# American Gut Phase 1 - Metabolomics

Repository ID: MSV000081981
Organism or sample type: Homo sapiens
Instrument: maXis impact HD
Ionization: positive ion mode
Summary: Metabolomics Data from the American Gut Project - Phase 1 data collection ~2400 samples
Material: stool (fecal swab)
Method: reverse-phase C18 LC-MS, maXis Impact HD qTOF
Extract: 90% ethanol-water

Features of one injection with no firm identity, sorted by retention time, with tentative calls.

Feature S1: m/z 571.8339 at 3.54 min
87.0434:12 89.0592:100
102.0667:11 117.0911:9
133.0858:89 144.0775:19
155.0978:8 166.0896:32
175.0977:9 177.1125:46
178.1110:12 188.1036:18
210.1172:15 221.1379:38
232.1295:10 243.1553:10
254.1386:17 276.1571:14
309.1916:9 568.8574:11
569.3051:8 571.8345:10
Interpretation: Low-mass fragments fit 117.0911 C6H13O2+, 89.0592 C4H9O2+, 87.0434 C4H7O2+. Commonly read as 89.0592 (polyethylene glycol unit), though other structures fit.

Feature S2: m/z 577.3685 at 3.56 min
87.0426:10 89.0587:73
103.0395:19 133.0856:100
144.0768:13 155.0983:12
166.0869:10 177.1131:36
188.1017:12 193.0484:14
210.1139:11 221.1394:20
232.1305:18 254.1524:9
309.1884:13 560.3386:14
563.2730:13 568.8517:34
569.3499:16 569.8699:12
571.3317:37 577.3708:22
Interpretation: Precursor loses NH3 to 560.3386. Low-mass fragments fit 166.0869 C9H12NO2+, 103.0395 C4H7O3+, 89.0587 C4H9O2+. Commonly read as 89.0587 (polyethylene glycol unit), though other structures fit.

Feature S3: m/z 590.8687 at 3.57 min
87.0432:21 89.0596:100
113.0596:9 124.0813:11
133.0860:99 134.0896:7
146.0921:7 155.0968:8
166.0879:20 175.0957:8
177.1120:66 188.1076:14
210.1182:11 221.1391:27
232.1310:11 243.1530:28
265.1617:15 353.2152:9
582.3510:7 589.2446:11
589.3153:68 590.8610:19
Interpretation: Low-mass fragments fit 133.0860 C6H13O3+, 89.0596 C4H9O2+, 87.0432 C4H7O2+. Commonly read as 133.0860 (polyethylene glycol unit), 89.0596 (polyethylene glycol unit), though other structures fit.

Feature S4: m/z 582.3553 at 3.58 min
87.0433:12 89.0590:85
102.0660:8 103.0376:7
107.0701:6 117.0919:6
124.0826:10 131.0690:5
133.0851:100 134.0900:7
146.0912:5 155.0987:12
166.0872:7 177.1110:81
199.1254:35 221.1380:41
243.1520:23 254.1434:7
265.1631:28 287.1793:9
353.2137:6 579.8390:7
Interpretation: Low-mass fragments fit 146.0912 C5H12N3O2+, 107.0701 C4H11O3+, 89.0590 C4H9O2+, 87.0433 C4H7O2+. Commonly read as 89.0590 (polyethylene glycol unit), though other structures fit.

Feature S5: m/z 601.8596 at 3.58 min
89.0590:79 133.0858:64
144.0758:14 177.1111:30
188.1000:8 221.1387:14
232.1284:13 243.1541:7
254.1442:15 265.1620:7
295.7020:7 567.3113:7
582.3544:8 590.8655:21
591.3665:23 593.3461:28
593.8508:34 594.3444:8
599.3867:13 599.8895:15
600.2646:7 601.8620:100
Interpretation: Low-mass fragments fit 144.0758 C5H10N3O2+, 89.0590 C4H9O2+. Commonly read as 89.0590 (polyethylene glycol unit), though other structures fit.

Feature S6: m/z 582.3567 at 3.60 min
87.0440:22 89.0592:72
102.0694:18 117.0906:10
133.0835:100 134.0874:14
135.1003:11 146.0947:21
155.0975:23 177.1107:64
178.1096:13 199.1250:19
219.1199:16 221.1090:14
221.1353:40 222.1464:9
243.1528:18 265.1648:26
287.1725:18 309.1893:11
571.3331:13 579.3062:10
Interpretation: Low-mass fragments fit 89.0592 C4H9O2+, 87.0440 C4H7O2+. Commonly read as 89.0592 (polyethylene glycol unit), though other structures fit.

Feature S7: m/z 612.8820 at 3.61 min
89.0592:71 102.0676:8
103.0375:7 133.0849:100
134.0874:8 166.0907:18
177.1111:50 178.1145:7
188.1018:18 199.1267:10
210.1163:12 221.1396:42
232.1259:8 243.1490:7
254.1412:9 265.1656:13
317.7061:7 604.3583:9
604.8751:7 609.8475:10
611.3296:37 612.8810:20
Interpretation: Low-mass fragments fit 89.0592 C4H9O2+. Commonly read as 89.0592 (polyethylene glycol unit), though other structures fit.

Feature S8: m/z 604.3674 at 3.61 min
87.0444:13(C4H7O2+) 89.0589:100(C4H9O2+)
103.0376:7 113.0597:6(C6H9O2+)
131.0692:8(C6H11O3+) 133.0855:90(C6H13O3+)
134.0902:6 155.0979:12
161.1185:6 164.1023:6
177.1122:59 178.1159:7
199.1249:12 221.1384:38(C10H21O5+)
243.1529:21 254.1350:5
265.1676:12(C15H23NO3+•) 309.1954:8
593.3400:8 597.8569:9
601.8553:9 602.3645:15
Interpretation: Tentative composition C30H54NO11+. This scan alone may not settle the call. Confidence 0.85.

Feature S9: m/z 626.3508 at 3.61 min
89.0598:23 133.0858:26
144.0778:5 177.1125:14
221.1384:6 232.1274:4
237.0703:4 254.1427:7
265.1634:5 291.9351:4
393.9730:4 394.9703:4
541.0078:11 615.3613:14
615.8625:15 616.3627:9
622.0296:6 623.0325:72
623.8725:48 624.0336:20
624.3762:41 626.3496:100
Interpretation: Tentative composition C30H53NNaO11+. Another ion of the same compound would help confirm this. Some main peaks are unassigned, so the spectrum may be mixed.

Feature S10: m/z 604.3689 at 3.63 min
80.0526:10 87.0432:10(C4H7O2+)
89.0590:100(C4H9O2+) 102.0652:29
124.0811:13 131.0700:7(C6H11O3+)
133.0852:100(C6H13O3+) 155.0986:15
164.1064:11(C10H14NO+) 177.1097:69
191.0964:9 219.1219:9(C10H19O5+)
221.1092:9 221.1380:35(C10H21O5+)
245.1410:9 265.1643:10(C12H25O6+)
377.2111:6 415.2657:6(C22H39O7+)
416.2787:8 459.2851:9
485.3005:7 597.8555:10
Interpretation: Tentative composition C30H54NO11+. This scan alone may not settle the call. Confidence 0.85.

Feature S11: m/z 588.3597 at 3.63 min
89.0561:14 133.0851:10(C6H13O3+)
134.0868:8 139.0708:12
157.0826:6 183.1023:16(C10H15O3+)
199.1178:5 201.1129:100(C10H17O4+)
202.1141:6 232.1308:8
245.1406:50(C15H19NO2+•) 289.1639:12(C14H25O6+)
333.1926:14 377.9206:5
419.2258:8 465.2635:7
553.3175:27(C26H49O12+ loss of H2O + NH3) 554.3300:7
560.3139:6 571.3288:23(C26H51O13+ loss of NH3)
572.3463:5 588.3581:85(precursor)
Interpretation: Composition C26H54NO13+; not identified further. This scan alone may not settle the call. Confidence 0.94.

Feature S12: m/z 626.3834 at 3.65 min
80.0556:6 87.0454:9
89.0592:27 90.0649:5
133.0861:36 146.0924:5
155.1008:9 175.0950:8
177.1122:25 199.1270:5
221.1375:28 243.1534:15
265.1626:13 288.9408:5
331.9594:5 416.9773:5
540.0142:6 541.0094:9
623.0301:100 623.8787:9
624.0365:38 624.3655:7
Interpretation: Low-mass fragments fit 133.0861 C6H13O3+, 89.0592 C4H9O2+. Commonly read as 133.0861 (polyethylene glycol unit), 89.0592 (polyethylene glycol unit), though other structures fit.

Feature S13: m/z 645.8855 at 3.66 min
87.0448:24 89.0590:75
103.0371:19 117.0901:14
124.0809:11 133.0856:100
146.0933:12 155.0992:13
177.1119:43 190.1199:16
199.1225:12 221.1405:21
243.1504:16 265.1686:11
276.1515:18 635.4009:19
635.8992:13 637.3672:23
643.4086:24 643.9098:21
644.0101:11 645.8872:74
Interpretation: Low-mass fragments fit 89.0590 C4H9O2+, 87.0448 C4H7O2+. Commonly read as 89.0590 (polyethylene glycol unit), though other structures fit.

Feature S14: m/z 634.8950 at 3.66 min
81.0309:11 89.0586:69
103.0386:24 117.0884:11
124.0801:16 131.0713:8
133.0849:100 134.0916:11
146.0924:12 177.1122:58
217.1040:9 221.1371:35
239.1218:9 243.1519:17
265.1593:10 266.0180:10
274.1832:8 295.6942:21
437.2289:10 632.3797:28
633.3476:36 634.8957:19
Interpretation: Low-mass fragments fit 103.0386 C4H7O3+, 89.0586 C4H9O2+. Commonly read as 89.0586 (polyethylene glycol unit), though other structures fit.

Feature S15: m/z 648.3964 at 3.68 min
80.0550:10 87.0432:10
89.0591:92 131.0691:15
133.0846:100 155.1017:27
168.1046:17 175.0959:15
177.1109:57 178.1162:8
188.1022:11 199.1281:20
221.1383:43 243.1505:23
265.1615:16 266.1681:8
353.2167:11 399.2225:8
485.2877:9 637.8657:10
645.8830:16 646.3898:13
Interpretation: Tentative composition C32H58NO12+. This scan alone may not settle the call.

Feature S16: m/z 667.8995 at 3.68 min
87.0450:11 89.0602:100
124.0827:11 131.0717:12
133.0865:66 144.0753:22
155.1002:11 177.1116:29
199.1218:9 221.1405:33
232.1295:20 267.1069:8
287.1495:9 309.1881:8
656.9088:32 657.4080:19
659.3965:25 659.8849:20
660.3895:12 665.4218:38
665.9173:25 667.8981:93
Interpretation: Low-mass fragments fit 133.0865 C6H13O3+, 89.0602 C4H9O2+. Commonly read as 133.0865 (polyethylene glycol unit), 89.0602 (polyethylene glycol unit), though other structures fit.

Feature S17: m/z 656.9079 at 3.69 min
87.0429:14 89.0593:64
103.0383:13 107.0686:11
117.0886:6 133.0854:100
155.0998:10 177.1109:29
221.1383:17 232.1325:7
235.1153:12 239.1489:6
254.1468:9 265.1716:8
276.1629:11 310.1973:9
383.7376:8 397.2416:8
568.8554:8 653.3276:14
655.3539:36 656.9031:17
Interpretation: Low-mass fragments fit 103.0383 C4H7O3+, 89.0593 C4H9O2+, 87.0429 C4H7O2+. Commonly read as 89.0593 (polyethylene glycol unit), though other structures fit.

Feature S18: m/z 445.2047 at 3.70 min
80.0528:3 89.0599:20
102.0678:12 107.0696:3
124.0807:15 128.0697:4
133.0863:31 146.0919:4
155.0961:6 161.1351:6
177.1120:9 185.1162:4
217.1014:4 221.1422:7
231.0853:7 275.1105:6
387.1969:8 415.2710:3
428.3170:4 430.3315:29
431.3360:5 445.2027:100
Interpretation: Low-mass fragments fit 133.0863 C6H13O3+, 107.0696 C4H11O3+, 89.0599 C4H9O2+. Commonly read as 133.0863 (polyethylene glycol unit), 89.0599 (polyethylene glycol unit), though other structures fit.

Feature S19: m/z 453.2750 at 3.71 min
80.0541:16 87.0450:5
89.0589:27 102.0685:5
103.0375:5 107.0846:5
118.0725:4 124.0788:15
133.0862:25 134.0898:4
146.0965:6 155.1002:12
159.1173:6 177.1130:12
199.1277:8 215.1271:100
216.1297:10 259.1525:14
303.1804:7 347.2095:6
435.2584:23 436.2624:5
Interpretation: Low-mass fragments fit 159.1173 C12H15+, 146.0965 C10H12N+, 133.0862 C6H13O3+, 89.0589 C4H9O2+. Commonly read as 133.0862 (polyethylene glycol unit), 89.0589 (polyethylene glycol unit), though other structures fit.

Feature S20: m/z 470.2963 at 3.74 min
89.0591:26(C4H9O2+) 102.0664:6
124.0789:4 125.0948:5
133.0852:19(C6H13O3+) 144.0765:8
146.0929:5 155.0979:5
175.0883:4 177.1114:19
215.1270:100(C11H19O4+) 216.1283:18
221.1384:11(C10H21O5+) 259.1530:11
303.1864:6 304.1852:6
347.2050:4 435.2571:21(C21H39O9+ loss of H2O + NH3)
436.2588:5 453.2766:17
454.2694:6 470.3011:18
Interpretation: Likely formula C21H40O10 ([M+NH4]+, ion C21H44NO10+). Confidence 0.88.
Possible structures for C21H40O10 [M+NH4]+ (probability): O=C(O)CCCCCCCC(=O)OCCOCCOCCOCCOCCOCCO (in silico) (0.17); other (0.83)

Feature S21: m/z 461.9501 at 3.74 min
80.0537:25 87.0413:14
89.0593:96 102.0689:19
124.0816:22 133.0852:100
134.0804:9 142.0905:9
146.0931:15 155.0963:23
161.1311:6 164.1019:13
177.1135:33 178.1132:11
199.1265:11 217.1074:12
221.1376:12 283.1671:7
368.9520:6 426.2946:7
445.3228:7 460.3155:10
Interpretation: Low-mass fragments fit 134.0804 C5H12NO3+, 89.0593 C4H9O2+. Commonly read as 89.0593 (polyethylene glycol unit), though other structures fit.

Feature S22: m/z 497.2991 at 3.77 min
80.0530:5 89.0592:31(C4H9O2+)
102.0675:4 124.0805:9
133.0847:39(C6H13O3+) 144.0760:10
146.0929:4 155.1014:6
177.1124:26 188.1044:8
197.1200:4 199.1241:6
210.1192:5 215.1276:100(C11H19O4+)
216.1313:8 221.1360:9
243.1499:6 254.1469:7
259.1527:7(C13H23O5+) 303.1791:10(C15H27O6+)
479.2853:24(C23H43O10+ loss of H2O) 480.2840:7
Interpretation: Tentative composition C23H45O11+. This scan alone may not settle the call. Confidence 0.62.
